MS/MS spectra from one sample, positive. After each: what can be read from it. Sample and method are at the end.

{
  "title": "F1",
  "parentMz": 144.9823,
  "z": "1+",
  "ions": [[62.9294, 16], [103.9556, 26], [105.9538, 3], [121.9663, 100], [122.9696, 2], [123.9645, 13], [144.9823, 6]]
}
Reads as inorganic or metal-containing ion. Estimated probability 0.80. Elutes at 5.3 min.

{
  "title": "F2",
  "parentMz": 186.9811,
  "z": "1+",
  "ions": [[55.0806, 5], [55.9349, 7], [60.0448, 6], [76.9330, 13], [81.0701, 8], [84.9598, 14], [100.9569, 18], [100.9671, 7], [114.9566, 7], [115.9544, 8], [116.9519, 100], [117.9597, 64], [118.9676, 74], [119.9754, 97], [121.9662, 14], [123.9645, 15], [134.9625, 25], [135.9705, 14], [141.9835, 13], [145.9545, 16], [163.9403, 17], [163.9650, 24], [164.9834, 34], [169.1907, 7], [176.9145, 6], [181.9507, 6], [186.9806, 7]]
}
Reads as inorganic or metal-containing ion. Estimated probability 0.80. Elutes at 5.2 min.

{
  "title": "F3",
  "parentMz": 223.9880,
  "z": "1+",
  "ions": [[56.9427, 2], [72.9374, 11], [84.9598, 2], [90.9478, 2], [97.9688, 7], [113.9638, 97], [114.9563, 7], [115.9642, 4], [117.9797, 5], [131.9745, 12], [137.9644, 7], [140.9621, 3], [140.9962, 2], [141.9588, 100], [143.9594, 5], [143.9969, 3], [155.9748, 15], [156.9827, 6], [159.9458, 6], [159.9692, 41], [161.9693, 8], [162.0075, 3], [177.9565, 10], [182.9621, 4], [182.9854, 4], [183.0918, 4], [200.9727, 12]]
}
Reads as inorganic or metal-containing ion. Estimated probability 0.80. Elutes at 5.3 min.

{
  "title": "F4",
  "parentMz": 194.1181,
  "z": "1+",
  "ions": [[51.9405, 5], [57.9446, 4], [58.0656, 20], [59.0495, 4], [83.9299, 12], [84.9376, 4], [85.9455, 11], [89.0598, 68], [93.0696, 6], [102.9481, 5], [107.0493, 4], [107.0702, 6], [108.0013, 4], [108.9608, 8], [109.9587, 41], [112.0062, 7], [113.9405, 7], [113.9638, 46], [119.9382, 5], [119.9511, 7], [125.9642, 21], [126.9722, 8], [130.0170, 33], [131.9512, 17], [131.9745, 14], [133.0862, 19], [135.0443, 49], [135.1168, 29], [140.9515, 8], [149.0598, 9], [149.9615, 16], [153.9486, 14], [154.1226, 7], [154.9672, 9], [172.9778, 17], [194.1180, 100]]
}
Ion formula probably C11H16NO2+. Elutes at 5.3 min.

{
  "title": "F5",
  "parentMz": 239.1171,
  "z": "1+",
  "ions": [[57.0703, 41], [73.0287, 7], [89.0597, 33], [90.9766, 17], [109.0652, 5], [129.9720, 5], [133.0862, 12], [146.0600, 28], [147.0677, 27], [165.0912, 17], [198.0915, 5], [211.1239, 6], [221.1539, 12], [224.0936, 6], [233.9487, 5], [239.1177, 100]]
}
Ion formula probably C15H15N2O+. This spectrum alone may not be enough to confirm it. Estimated probability 0.76. Elutes at 5.3 min.
Peaks:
m/z 57.0703 C4H9+
m/z 109.0652 C7H9O+
m/z 146.0600 C9H8NO+ (C6H7N lost)
m/z 147.0677 C9H9NO+•
m/z 198.0915 C13H12NO+ (C2H3N lost)
m/z 211.1239 C14H15N2+ (CO lost)
m/z 224.0936 C14H12N2O+•
m/z 239.1177 C15H15N2O+ (precursor)

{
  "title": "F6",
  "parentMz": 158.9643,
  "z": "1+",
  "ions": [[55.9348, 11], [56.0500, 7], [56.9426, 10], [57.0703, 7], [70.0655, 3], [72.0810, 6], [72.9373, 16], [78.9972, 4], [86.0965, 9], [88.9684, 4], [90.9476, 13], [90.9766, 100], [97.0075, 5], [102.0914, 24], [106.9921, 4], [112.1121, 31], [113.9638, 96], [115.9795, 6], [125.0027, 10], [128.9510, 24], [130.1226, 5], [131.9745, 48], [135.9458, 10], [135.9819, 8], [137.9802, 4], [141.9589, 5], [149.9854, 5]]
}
Reads as inorganic or metal-containing ion. Estimated probability 0.80. Elutes at 5.3 min.

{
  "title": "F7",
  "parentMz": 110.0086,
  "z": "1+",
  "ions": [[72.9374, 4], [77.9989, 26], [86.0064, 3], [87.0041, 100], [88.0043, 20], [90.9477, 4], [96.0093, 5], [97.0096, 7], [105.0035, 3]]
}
Probably not a sample metabolite as such: magnesium adduct ion, MgC3H4NO2+. Estimated probability 0.94. Elutes at 5.3 min.

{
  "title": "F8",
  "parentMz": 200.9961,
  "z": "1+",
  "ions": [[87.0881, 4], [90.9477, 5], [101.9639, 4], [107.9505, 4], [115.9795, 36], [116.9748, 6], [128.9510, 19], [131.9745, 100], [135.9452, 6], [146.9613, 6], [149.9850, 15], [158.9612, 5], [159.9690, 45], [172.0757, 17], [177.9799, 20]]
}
Reads as inorganic or metal-containing ion. Estimated probability 0.80. Elutes at 5.4 min.

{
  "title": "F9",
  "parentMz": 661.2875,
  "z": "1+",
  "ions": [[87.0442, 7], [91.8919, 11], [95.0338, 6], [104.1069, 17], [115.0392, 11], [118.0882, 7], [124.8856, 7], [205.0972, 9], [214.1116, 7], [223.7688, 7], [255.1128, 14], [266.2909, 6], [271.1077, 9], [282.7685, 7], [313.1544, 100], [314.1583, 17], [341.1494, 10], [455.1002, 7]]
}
Fragments with one fitting formula: 115.0392 C5H7O3+, 104.1069 C5H14NO+, 87.0442 C4H7O2+. Commonly read as 104.1069 (choline), though other structures fit. Elutes at 5.3 min.

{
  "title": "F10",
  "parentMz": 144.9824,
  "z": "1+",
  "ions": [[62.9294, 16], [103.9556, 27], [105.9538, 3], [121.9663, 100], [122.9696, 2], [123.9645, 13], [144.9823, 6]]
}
Reads as inorganic or metal-containing ion. Estimated probability 0.80. Elutes at 5.1 min.

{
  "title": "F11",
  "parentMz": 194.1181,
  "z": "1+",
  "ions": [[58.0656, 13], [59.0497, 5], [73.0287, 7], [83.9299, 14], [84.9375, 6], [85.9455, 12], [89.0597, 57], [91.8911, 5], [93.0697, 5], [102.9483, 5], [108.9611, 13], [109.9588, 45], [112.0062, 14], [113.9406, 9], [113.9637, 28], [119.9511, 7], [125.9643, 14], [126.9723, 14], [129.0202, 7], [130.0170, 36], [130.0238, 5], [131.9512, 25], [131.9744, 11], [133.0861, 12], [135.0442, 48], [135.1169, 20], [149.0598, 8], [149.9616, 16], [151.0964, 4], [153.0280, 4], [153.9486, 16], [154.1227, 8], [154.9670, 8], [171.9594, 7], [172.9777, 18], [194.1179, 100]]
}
Ion formula probably C11H16NO2+. Much of the strong signal is not assigned to this ion. Elutes at 5.1 min.

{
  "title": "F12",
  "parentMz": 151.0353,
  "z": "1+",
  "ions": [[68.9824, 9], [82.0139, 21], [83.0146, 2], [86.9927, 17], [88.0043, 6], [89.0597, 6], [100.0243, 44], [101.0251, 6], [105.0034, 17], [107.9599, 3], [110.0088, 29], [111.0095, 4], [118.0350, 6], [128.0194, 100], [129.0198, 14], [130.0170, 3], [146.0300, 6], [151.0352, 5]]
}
Probably not a sample metabolite as such: magnesium adduct ion, MgC5H7N2O2+. Estimated probability 0.79. Elutes at 5.2 min.

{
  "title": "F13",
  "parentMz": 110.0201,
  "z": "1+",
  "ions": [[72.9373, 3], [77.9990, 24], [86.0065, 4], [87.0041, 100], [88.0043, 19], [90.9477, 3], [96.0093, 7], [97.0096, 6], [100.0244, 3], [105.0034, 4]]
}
Probably not a sample metabolite as such: magnesium adduct ion, MgC2H4N3O+. Estimated probability 0.91. Elutes at 5.2 min.

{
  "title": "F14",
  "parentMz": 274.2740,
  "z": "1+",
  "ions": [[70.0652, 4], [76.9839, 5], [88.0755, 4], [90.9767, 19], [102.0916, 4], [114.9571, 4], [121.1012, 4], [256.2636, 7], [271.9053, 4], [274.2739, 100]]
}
Ion formula C16H36NO2+; adduct and structure open. Elutes at 5.2 min.

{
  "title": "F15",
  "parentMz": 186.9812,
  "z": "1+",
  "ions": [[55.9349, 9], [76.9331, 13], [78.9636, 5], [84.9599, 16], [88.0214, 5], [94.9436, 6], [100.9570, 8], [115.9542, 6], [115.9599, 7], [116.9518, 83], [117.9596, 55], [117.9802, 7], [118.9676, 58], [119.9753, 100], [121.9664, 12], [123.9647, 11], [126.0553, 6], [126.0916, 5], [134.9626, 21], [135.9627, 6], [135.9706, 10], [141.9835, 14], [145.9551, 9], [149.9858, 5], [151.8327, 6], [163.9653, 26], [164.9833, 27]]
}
Reads as inorganic or metal-containing ion. Estimated probability 0.80. Elutes at 5.4 min.

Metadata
Organism or sample type: Homo sapiens
Acquired on: Q Exactive
Preparation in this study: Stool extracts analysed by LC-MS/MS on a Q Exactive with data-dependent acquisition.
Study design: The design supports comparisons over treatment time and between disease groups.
Sample: clinical group: Crohn's disease; material: feces; time: week 0
Dataset: Untargeted Metabolomics Samples UCSD
Accession: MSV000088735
